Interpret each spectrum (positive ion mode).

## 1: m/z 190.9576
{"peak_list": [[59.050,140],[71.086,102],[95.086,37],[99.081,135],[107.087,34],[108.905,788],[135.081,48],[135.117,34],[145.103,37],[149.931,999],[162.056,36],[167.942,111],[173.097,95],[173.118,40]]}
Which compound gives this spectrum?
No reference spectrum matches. Formula: undetermined. Eluted at 16.5 min.

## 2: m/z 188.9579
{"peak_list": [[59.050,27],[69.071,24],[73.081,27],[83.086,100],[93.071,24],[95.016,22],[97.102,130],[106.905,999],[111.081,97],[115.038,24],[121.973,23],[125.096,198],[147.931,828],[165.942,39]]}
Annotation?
Likely inorganic or metal-containing ion. (p = 0.80). Eluted at 16.5 min.

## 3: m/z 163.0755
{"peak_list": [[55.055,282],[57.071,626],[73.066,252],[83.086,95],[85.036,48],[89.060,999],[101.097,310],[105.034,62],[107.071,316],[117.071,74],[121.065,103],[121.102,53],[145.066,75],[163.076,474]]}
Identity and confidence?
Composition C10H11O2+; not identified further. Eluted at 16.5 min.

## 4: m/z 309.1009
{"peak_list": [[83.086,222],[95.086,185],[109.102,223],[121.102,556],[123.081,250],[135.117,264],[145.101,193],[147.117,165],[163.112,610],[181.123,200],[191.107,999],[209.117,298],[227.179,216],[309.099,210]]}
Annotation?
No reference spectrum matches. Formula: undetermined. Low-mass fragments fit 147.117 C11H15+, 145.101 C11H13+, 135.117 C10H15+, 121.102 C9H13+, 109.102 C8H13+, 95.086 C7H11+, 83.086 C6H11+. Eluted at 16.5 min.

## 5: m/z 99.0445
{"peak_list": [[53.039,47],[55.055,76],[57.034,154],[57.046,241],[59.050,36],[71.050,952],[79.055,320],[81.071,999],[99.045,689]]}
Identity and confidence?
Composition C5H7O2+; not identified further. A better scan would help confirm this. Eluted at 16.5 min.

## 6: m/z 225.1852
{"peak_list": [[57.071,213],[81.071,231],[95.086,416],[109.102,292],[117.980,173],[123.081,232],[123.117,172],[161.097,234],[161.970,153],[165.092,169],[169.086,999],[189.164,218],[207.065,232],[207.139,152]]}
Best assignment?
Composition C14H25O2+; not identified further. (p = 1.00). Eluted at 16.5 min.
Annotated peaks: 57.071 C4H9+ (loss of C10H16O2); 81.071 C6H9+ (loss of C8H16O2); 95.086 C7H11+ (loss of C7H14O2); 109.102 C8H13+ (loss of C6H12O2); 123.081 C8H11O+ (loss of C6H14O); 123.117 C9H15+ (loss of C5H10O2); 189.164 C14H21+ (loss of 2 H2O)

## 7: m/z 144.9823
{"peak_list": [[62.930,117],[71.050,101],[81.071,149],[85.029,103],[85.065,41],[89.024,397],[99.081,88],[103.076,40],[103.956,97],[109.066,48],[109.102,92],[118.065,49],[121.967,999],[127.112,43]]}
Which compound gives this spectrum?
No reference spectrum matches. Formula: undetermined. Eluted at 16.5 min.

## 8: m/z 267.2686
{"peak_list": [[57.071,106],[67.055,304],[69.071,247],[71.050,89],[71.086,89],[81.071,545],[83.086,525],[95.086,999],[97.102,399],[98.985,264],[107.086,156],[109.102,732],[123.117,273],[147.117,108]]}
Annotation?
Tentatively the lipid FOH 18:2 (C18H34O, [M+H]+). (p = 0.52). Eluted at 16.5 min.
Annotated peaks: 57.071 C4H9+; 67.055 C5H7+; 69.071 C5H9+ (loss of C13H26O); 71.050 C4H7O+ (loss of C14H28); 71.086 C5H11+ (loss of C13H24O); 81.071 C6H9+ (loss of C12H26O); 83.086 C6H11+ (loss of C12H24O); 95.086 C7H11+ (loss of C11H24O); 97.102 C7H13+ (loss of C11H22O); 107.086 C8H11+ (loss of C10H24O); 109.102 C8H13+ (loss of C10H22O); 123.117 C9H15+ (loss of C9H20O)

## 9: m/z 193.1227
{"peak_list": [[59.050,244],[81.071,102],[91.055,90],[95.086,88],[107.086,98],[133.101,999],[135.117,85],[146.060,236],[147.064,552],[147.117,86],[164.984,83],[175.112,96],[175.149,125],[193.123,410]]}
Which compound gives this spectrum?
Likely formula C12H16O2 ([M+H]+, ion C12H17O2+). (p = 0.83). Eluted at 16.5 min.
Annotated peaks: 59.050 C3H7O+ (loss of C9H10O); 81.071 C6H9+ (loss of C6H8O2); 91.055 C7H7+ (loss of C5H10O2); 95.086 C7H11+ (loss of C5H6O2); 107.086 C8H11+ (loss of C4H6O2); 133.101 C10H13+ (loss of C2H4O2); 135.117 C10H15+ (loss of C2H2O2); 147.117 C11H15+ (loss of CH2O2); 175.112 C12H15O+ (loss of H2O); 193.123 precursor

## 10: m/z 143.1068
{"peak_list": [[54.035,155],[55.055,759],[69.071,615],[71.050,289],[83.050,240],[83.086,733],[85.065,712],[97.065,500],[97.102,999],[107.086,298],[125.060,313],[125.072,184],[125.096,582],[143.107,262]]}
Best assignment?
Likely formula C8H14O2 ([M+H]+, ion C8H15O2+). (p = 0.83). Eluted at 16.5 min.
Annotated peaks: 55.055 C4H7+ (loss of C4H8O2); 69.071 C5H9+ (loss of C3H6O2); 71.050 C4H7O+ (loss of C4H8O); 83.050 C5H7O+ (loss of C3H8O); 83.086 C6H11+ (loss of C2H4O2); 85.065 C5H9O+ (loss of C3H6O); 97.065 C6H9O+ (loss of C2H6O); 97.102 C7H13+ (loss of CH2O2); 107.086 C8H11+ (loss of 2 H2O); 125.096 C8H13O+ (loss of H2O); 143.107 precursor

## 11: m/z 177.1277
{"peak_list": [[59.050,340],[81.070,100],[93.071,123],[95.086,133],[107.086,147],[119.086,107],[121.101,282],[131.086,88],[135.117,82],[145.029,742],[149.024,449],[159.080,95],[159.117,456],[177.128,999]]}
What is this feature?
Composition C12H17O+; not identified further. (p = 1.00). Eluted at 16.6 min.
Annotated peaks: 59.050 C3H7O+ (loss of C9H10); 81.070 C6H9+ (loss of C6H8O); 93.071 C7H9+ (loss of C5H8O); 95.086 C7H11+ (loss of C5H6O); 107.086 C8H11+ (loss of C4H6O); 119.086 C9H11+ (loss of C3H6O); 121.101 C9H13+ (loss of C3H4O); 131.086 C10H11+ (loss of C2H6O); 135.117 C10H15+ (loss of C2H2O); 159.117 C12H15+ (loss of H2O); 177.128 precursor

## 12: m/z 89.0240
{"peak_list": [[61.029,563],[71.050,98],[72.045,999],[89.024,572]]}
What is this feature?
Ion formula probably C3H5O3+. Possibly formed in the source. Eluted at 16.6 min.

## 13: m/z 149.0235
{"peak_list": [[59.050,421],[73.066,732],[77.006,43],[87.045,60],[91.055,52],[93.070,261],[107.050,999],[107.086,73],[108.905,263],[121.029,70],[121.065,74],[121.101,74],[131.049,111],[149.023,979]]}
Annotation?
Ion formula probably C8H5O3+. The call may need more than this one scan. Some main peaks are unassigned, so the spectrum may be mixed. Eluted at 16.6 min.

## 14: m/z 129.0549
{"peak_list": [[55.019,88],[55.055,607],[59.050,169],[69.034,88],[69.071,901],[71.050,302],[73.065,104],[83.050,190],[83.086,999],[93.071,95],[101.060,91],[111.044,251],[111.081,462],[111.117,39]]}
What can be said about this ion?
Likely formula C6H8O3 ([M+H]+, ion C6H9O3+). (p = 0.82). Eluted at 16.6 min.
Annotated peaks: 55.019 C3H3O+ (loss of C3H6O2); 55.055 C4H7+ (loss of C2H2O3); 59.050 C3H7O+ (loss of C3H2O2); 69.034 C4H5O+ (loss of C2H4O2); 71.050 C4H7O+ (loss of C2H2O2); 73.065 C4H9O+ (loss of C2O2); 83.050 C5H7O+ (loss of CH2O2); 101.060 C5H9O2+ (loss of CO); 111.044 C6H7O2+ (loss of H2O)

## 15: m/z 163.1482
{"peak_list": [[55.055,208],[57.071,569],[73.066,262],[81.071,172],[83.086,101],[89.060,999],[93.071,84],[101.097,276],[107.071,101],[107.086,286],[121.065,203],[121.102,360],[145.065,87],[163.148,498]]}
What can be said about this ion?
Ion formula probably C12H19+. Possibly formed in the source. Eluted at 16.7 min.

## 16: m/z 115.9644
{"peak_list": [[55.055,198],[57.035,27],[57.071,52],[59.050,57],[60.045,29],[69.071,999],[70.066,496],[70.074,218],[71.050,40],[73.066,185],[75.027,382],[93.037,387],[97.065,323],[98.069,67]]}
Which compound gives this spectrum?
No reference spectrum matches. Formula: undetermined. Eluted at 16.7 min.

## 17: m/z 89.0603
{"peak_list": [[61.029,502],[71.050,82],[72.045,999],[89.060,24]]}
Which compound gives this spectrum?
Ion formula probably C4H9O2+. Possibly formed in the source. Some main peaks are unassigned, so the spectrum may be mixed. Eluted at 16.7 min.

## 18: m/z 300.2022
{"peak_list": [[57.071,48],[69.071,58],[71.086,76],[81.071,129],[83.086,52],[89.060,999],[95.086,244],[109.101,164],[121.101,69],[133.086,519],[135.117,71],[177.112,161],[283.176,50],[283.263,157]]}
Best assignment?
[M+NH4]+ of C12H26O7, probably Hexaethylene glycol, OCCOCCOCCOCCOCCOCCO. (p = 0.90). Eluted at 16.7 min.
Candidates for C12H26O7 [M+NH4]+, with the chance of each: 90% Hexaethylene glycol, OCCOCCOCCOCCOCCOCCO; 10% something else
Annotated peaks: 57.071 C4H9+; 69.071 C5H9+; 71.086 C5H11+; 81.071 C6H9+; 83.086 C6H11+; 89.060 C4H9O2+ (piece *CCOCCO); 95.086 C7H11+; 109.101 C8H13+ (loss of C4H17NO7); 121.101 C9H13+ (loss of C3H17NO7); 133.086 C6H13O3+ (piece *CCOCCOCCO); 135.117 C10H15+ (loss of C2H15NO7); 283.176 C12H27O7+ (loss of NH3)

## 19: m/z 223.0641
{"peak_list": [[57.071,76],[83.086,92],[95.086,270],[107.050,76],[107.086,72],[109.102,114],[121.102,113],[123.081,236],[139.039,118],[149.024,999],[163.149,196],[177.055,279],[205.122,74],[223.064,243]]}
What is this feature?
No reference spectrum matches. Formula: undetermined. Low-mass fragments fit 107.086 C8H11+, 107.050 C7H7O+, 95.086 C7H11+, 83.086 C6H11+, 57.071 C4H9+. Eluted at 16.7 min.

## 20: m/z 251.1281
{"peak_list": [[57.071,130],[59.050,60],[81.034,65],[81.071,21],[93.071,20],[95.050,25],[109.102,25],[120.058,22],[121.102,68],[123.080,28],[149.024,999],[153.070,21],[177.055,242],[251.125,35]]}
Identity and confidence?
Likely formula C14H18O4 ([M+H]+, ion C14H19O4+). Likely class: Benzene and substituted derivatives. (p = 0.95). Eluted at 16.8 min.
Candidates for C14H18O4 [M+H]+, with the chance of each: 30% 2-O-butyl 1-O-ethyl benzene-1,2-dicarboxylate, CCCCOC(=O)c1ccccc1C(=O)OCC; 4% 1-O-ethyl 2-O-(2-methylpropyl) benzene-1,2-dicarboxylate, CCOC(=O)c1ccccc1C(=O)OCC(C)C; 66% something else
Annotated peaks: 57.071 C4H9+ (loss of C10H10O4); 59.050 C3H7O+ (loss of C11H12O3); 81.034 C5H5O+ (loss of C9H14O3); 121.102 C9H13+ (loss of C5H6O4); 149.024 C8H5O3+ (loss of C6H14O); 177.055 C10H9O3+ (loss of C4H10O)

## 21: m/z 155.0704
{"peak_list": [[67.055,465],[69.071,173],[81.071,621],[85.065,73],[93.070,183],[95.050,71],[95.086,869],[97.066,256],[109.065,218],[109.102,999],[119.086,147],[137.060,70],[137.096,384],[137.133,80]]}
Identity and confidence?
Likely formula C8H10O3 ([M+H]+, ion C8H11O3+). (p = 0.75). Eluted at 16.8 min.
Annotated peaks: 67.055 C5H7+ (loss of C3H4O3); 69.071 C5H9+ (loss of C3H2O3); 81.071 C6H9+ (loss of C2H2O3); 85.065 C5H9O+ (loss of C3H2O2); 93.070 C7H9+ (loss of CH2O3); 95.050 C6H7O+ (loss of C2H4O2); 97.066 C6H9O+ (loss of C2H2O2); 109.065 C7H9O+ (loss of CH2O2); 137.060 C8H9O2+ (loss of H2O)

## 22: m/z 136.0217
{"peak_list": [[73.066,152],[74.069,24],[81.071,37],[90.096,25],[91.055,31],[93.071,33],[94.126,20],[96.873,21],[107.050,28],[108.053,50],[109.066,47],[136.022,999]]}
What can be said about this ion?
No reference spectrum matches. Formula: undetermined. Eluted at 16.8 min.

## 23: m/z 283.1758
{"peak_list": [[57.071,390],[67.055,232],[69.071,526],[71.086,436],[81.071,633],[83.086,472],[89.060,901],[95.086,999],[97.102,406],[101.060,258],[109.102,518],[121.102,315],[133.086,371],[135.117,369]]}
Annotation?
Likely formula C12H26O7 ([M+H]+, ion C12H27O7+). (p = 0.76). Eluted at 16.8 min.
Candidates for C12H26O7 [M+H]+, with the chance of each: 29% Hexaethylene glycol, OCCOCCOCCOCCOCCOCCO; 71% something else
Annotated peaks: 57.071 C4H9+; 67.055 C5H7+; 69.071 C5H9+; 71.086 C5H11+; 81.071 C6H9+; 83.086 C6H11+; 89.060 C4H9O2+ (loss of C8H18O5); 95.086 C7H11+ (loss of C5H16O7); 97.102 C7H13+ (loss of C5H14O7); 101.060 C5H9O2+ (loss of C7H18O5); 109.102 C8H13+ (loss of C4H14O7); 121.102 C9H13+ (loss of C3H14O7); 133.086 C6H13O3+ (loss of C6H14O4); 135.117 C10H15+ (loss of C2H12O7)

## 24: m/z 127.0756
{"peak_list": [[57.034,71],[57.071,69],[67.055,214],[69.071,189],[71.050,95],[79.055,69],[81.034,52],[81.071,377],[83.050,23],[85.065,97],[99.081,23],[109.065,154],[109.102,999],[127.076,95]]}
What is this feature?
Likely formula C7H10O2 ([M+H]+, ion C7H11O2+). Some main peaks are unassigned, so the spectrum may be mixed. Eluted at 16.8 min.

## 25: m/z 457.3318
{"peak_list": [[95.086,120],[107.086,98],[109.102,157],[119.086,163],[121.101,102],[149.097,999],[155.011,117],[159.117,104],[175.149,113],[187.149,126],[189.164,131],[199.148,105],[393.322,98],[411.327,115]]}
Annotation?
Likely formula C29H44O4 ([M+H]+, ion C29H45O4+). (p = 0.84). Eluted at 16.8 min.
Candidates for C29H44O4 [M+H]+, with the chance of each: 10% CC1C(O)CCC2(C)C1CCC1(C)C2C(=O)C=C2C3CC(C)(C(=O)O)CCC3(C)CCC21C; 5% 30-Norhederagenin, C=C1CCC2(C(=O)O)CCC3(C)C(=CCC4C5(C)CCC(O)C(C)(CO)C5CCC43C)C2C1; 3% CC1(C(=O)O)CCC2(C)CCC3C(=CC(=O)C4C3(C)CCC3C(C)(C)C(O)CCC34C)C2C1; 82% something else
Annotated peaks: 95.086 C7H11+; 107.086 C8H11+; 109.102 C8H13+; 119.086 C9H11+; 121.101 C9H13+; 149.097 C10H13O+; 159.117 C12H15+; 175.149 C13H19+; 187.149 C14H19+; 189.164 C14H21+; 199.148 C15H19+; 411.327 C28H43O2+ (loss of CH2O2)

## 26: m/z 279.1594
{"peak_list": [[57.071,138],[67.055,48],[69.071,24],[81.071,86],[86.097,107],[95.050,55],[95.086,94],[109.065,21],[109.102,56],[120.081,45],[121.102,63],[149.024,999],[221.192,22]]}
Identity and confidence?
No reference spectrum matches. Formula: undetermined. Low-mass fragments fit 121.102 C9H13+, 109.102 C8H13+, 95.086 C7H11+, 86.097 C5H12N+, 81.071 C6H9+, 57.071 C4H9+. Eluted at 16.8 min.

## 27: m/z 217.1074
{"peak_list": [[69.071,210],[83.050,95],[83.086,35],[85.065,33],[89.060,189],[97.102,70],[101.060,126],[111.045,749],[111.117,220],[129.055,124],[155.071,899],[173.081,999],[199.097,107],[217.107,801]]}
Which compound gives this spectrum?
Tentatively Lactone G (AA-DEG), O=C1CCCCC(=O)OCCOCCO1 (C10H16O5, [M+H]+). (p = 0.66). Eluted at 16.9 min.
Candidates, with the chance of each: 66% Lactone G (AA-DEG), O=C1CCCCC(=O)OCCOCCO1 as [M+H]+; 7% bis(2-hydroxyethyl) hexanedioate, O=C(CCCCC(=O)OCCO)OCCO as [M+H-H2O]+; 6% 6-[2-(2-hydroxyethoxy)ethoxy]-6-oxohexanoic acid, O=C(O)CCCCC(=O)OCCOCCO as [M+H-H2O]+; 21% something else
Annotated peaks: 69.071 C5H9+ (loss of C5H8O5); 83.050 C5H7O+ (loss of C5H10O4); 89.060 C4H9O2+ (loss of C6H8O3); 97.102 C7H13+ (loss of C3H4O5); 101.060 C5H9O2+ (loss of C5H8O3); 111.045 C6H7O2+ (loss of C4H10O3); 111.117 C8H15+ (loss of C2H2O5); 129.055 C6H9O3+ (loss of C4H8O2); 155.071 C8H11O3+ (loss of C2H6O2); 173.081 C8H13O4+ (loss of C2H4O); 199.097 C10H15O4+ (loss of H2O); 217.107 precursor

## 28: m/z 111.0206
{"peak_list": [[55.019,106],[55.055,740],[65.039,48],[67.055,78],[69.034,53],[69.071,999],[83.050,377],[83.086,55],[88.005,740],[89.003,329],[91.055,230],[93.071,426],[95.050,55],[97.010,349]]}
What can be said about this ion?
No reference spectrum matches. Formula: undetermined. Low-mass fragments fit 55.019 C3H3O+. Eluted at 16.9 min.

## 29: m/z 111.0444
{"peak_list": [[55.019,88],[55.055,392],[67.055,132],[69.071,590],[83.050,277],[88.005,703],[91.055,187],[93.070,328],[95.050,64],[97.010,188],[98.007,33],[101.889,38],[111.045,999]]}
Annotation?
Ion formula probably C6H7O2+. Possibly formed in the source. Eluted at 16.9 min.

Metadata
Species: Mus musculus
Mass spectrometer: Q-Exactive
Study design: Fecal samples of C57BL/6 mice exposed to cadmium or arsenic in drinking water for two weeks, with controls.
Medium: drinking water
Method: nanoLC Q-Exactive positive DDA
Material: feces
Time: 2 weeks exposure
Strain: C57BL/6
Study: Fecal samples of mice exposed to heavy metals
